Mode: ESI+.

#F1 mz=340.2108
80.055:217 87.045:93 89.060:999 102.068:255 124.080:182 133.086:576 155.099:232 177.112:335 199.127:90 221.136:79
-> Small ions: 89.060 C4H9O2+. Often a marker: 89.060 (polyethylene glycol unit); isomers are possible. Ranked ion formulas (unconfirmed): C18H30NO5+ (score 0.48, explains 56%). Elutes at 183 s.

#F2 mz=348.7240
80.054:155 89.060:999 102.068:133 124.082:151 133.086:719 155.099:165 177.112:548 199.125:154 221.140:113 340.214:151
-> Small ions: 89.060 C4H9O2+. Often a marker: 89.060 (polyethylene glycol unit); isomers are possible. Elutes at 183 s.

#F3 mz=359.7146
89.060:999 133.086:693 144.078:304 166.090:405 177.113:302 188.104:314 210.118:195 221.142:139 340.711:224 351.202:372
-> Small ions: 89.060 C4H9O2+. Often a marker: 89.060 (polyethylene glycol unit); isomers are possible. Elutes at 184 s.

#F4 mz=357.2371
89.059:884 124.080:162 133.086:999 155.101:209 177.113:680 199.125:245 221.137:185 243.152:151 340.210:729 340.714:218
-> Neutral losses: NH3 to 340.210. Small ions: 89.059 C4H9O2+. Often a marker: 89.059 (polyethylene glycol unit); isomers are possible. Elutes at 184 s.

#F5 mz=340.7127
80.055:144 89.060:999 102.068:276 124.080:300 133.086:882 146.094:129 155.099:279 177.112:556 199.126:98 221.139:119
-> Small ions: 89.060 C4H9O2+. Often a marker: 89.060 (polyethylene glycol unit); isomers are possible. Elutes at 184 s.

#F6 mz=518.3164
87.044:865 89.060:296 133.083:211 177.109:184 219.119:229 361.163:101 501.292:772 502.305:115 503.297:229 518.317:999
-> Ion formula probably C22H48NO12+. This scan alone may not settle the call. (p = 0.80). Elutes at 185 s.
Annotated peaks: 518.317 precursor; 501.292 C22H45O12+; 89.060 C4H9O2+; 87.044 C4H7O2+

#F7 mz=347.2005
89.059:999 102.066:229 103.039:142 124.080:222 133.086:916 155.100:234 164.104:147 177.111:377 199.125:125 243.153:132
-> Reads as magnesium adduct ion (MgC18H31N2OS+). (p = 0.64). Elutes at 186 s.

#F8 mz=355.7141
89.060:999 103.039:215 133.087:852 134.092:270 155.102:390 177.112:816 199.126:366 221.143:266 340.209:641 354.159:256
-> Small ions: 103.039 C4H7O3+, 89.060 C4H9O2+. Often a marker: 89.060 (polyethylene glycol unit); isomers are possible. Elutes at 186 s.

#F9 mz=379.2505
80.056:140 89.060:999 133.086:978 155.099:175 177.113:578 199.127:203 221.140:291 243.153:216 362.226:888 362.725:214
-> Ion formula probably C22H35O5+. This scan alone may not settle the call. Elutes at 188 s.

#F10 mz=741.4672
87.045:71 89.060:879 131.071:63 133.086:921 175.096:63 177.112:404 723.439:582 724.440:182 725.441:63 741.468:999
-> Small ions: 131.071 C6H11O3+, 89.060 C4H9O2+. Often a marker: 89.060 (polyethylene glycol unit); isomers are possible. Elutes at 188 s.

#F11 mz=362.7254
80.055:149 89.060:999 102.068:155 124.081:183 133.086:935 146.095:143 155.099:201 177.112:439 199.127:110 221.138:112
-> Small ions: 89.060 C4H9O2+. Often a marker: 89.060 (polyethylene glycol unit); isomers are possible. Elutes at 189 s.

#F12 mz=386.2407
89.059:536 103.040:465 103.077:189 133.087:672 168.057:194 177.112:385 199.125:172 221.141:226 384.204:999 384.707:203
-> Small ions: 89.059 C4H9O2+. Often a marker: 89.059 (polyethylene glycol unit); isomers are possible. Elutes at 189 s.

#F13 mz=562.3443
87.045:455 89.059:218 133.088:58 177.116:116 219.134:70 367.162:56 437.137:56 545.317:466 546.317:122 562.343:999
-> Ion C24H52NO13+, likely [M+NH4]+ of C24H48O13; structure open. Class: Organooxygen compounds. This scan alone may not settle the call. (p = 0.93). Elutes at 189 s.
Chance of each structure for C24H48O13 [M+NH4]+: CC(=O)OCCOCCOCCOCCOCCOCCOCCOCCOCCOCCOCCO (in silico) 19%; something else 81%
Annotated peaks: 562.343 precursor; 545.317 C24H49O13+; 89.059 C4H9O2+; 87.045 C4H7O2+

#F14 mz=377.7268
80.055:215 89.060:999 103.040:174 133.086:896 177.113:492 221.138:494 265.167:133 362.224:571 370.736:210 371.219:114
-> Small ions: 103.040 C4H7O3+, 89.060 C4H9O2+. Often a marker: 89.060 (polyethylene glycol unit); isomers are possible. Elutes at 189 s.

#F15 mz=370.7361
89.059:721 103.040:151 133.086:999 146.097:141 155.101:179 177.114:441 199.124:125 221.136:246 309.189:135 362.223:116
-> Small ions: 146.097 C10H12N+, 103.040 C4H7O3+, 89.059 C4H9O2+. Often a marker: 89.059 (polyethylene glycol unit); isomers are possible. Elutes at 190 s.

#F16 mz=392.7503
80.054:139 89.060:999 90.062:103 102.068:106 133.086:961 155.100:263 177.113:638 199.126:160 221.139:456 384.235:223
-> Small ions: 89.060 C4H9O2+. Often a marker: 89.060 (polyethylene glycol unit); isomers are possible. Elutes at 190 s.

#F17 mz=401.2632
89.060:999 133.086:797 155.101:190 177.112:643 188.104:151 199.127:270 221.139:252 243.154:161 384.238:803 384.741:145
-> Ion formula probably C20H37N2O6+. This scan alone may not settle the call. (p = 0.50). Elutes at 190 s.
Annotated peaks: 384.238 C20H34NO6+; 221.139 C10H21O5+; 177.112 C8H17O4+; 89.060 C4H9O2+

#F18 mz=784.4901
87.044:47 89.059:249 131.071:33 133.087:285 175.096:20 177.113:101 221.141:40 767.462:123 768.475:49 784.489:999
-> [M+NH4]+ of C34H70O18, probably HO-PEG17-OH, OCCOCCOCCOCCOCCOCCOCCOCCOCCOCCOCCOCCOCCOCCOCCOCCOCCO. Class: Organooxygen compounds. (p = 0.80). Elutes at 191 s.
Chance of each structure for C34H70O18 [M+NH4]+: HO-PEG17-OH, OCCOCCOCCOCCOCCOCCOCCOCCOCCOCCOCCOCCOCCOCCOCCOCCOCCO 80%; something else 20%
Annotated peaks: 784.489 precursor; 767.462 C34H71O18+; 221.141 C13H19NO2+•; 177.113 C8H17O4+ from *CCOCCOCCOCCO; 175.096 C8H15O4+; 89.059 C4H9O2+ from *CCOCCO; 87.044 C4H7O2+

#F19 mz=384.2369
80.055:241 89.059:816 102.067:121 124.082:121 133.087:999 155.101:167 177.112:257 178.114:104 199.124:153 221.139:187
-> Ion formula probably C20H34NO6+. This scan alone may not settle the call. Elutes at 192 s.

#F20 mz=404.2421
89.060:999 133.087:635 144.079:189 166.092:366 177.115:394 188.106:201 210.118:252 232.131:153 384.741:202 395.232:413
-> Small ions: 89.060 C4H9O2+. Often a marker: 89.060 (polyethylene glycol unit); isomers are possible. Elutes at 192 s.

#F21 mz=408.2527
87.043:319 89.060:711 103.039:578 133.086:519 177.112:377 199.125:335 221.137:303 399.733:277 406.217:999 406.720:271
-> Small ions: 103.039 C4H7O3+, 89.060 C4H9O2+, 87.043 C4H7O2+. Often a marker: 89.060 (polyethylene glycol unit); isomers are possible. Elutes at 193 s.

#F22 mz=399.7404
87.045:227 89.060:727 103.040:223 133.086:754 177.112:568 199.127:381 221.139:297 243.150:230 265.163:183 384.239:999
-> Small ions: 103.040 C4H7O3+, 89.060 C4H9O2+. Often a marker: 89.060 (polyethylene glycol unit); isomers are possible. Elutes at 193 s.

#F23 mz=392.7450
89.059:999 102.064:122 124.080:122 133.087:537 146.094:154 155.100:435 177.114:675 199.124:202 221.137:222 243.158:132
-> Small ions: 89.059 C4H9O2+. Often a marker: 89.059 (polyethylene glycol unit); isomers are possible. Elutes at 193 s.

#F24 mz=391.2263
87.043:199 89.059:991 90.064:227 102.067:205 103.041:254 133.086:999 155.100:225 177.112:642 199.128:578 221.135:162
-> Reads as magnesium adduct ion (MgC14H36N2O7Na+). (p = 0.58). Elutes at 193 s.

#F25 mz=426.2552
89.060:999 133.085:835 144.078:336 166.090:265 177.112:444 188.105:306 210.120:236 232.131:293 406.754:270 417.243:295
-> Small ions: 89.060 C4H9O2+. Often a marker: 89.060 (polyethylene glycol unit); isomers are possible. Elutes at 194 s.

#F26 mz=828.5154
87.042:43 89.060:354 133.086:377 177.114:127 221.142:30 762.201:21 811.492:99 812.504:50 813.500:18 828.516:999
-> Ion formula probably C36H78NO19+. Class: Organooxygen compounds. (p = 0.84). Elutes at 195 s.
Annotated peaks: 828.516 precursor; 811.492 C36H75O19+; 177.114 C11H15NO+•; 89.060 C4H9O2+

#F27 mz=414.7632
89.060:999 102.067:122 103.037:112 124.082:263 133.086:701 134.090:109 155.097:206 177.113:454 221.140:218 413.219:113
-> Small ions: 89.060 C4H9O2+. Often a marker: 89.060 (polyethylene glycol unit); isomers are possible. Elutes at 195 s.

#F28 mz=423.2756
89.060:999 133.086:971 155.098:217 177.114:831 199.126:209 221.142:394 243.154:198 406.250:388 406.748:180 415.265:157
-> Neutral losses: NH3 to 406.250. Small ions: 89.060 C4H9O2+. Often a marker: 89.060 (polyethylene glycol unit); isomers are possible. Elutes at 196 s.

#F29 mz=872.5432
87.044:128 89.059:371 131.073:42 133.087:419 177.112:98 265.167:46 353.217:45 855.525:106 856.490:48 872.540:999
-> Tentatively OCCOCCOCCOCCOCCOCCOCCOCCOCCOCCOCCOCCOCCOCCOCCOCCOCCOCCOCCO (C38H78O20, [M+NH4]+). Class: Organooxygen compounds. (p = 0.65). Elutes at 197 s.
Chance of each structure for C38H78O20 [M+NH4]+: OCCOCCOCCOCCOCCOCCOCCOCCOCCOCCOCCOCCOCCOCCOCCOCCOCCOCCOCCO 65%; something else 35%
Annotated peaks: 872.540 precursor; 353.217 C16H33O8+; 265.167 C15H23NO3+•; 177.112 C8H17O4+; 89.059 C4H9O2+; 87.044 C4H7O2+

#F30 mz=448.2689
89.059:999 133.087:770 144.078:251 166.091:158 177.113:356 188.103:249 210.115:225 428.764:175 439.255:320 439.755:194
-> Small ions: 89.059 C4H9O2+. Often a marker: 89.059 (polyethylene glycol unit); isomers are possible. Elutes at 197 s.

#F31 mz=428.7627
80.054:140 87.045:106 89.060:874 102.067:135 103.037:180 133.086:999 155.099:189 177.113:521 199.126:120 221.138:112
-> Small ions: 89.060 C4H9O2+, 87.045 C4H7O2+. Often a marker: 89.060 (polyethylene glycol unit); isomers are possible. Elutes at 197 s.

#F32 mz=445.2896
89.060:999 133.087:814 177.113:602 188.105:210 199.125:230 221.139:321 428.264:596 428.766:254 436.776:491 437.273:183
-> Neutral losses: NH3 to 428.264. Small ions: 89.060 C4H9O2+. Often a marker: 89.060 (polyethylene glycol unit); isomers are possible. Elutes at 198 s.

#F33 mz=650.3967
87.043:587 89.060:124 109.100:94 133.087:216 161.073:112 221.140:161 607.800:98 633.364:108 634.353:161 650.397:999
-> Ion formula probably C28H60NO15+. Elutes at 198 s.

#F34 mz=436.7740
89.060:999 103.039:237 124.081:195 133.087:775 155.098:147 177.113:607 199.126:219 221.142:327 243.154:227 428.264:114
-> Small ions: 103.039 C4H7O3+, 89.060 C4H9O2+. Often a marker: 89.060 (polyethylene glycol unit); isomers are possible. Elutes at 198 s.

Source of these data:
Sample origin: Homo sapiens
Instrument: maXis
Study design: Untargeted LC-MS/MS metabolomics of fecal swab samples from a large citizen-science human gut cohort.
Material: feces
Extract: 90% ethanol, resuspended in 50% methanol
Clinical group: healthy
Data set: AmericanGut3K dataset
Tags: Fecal
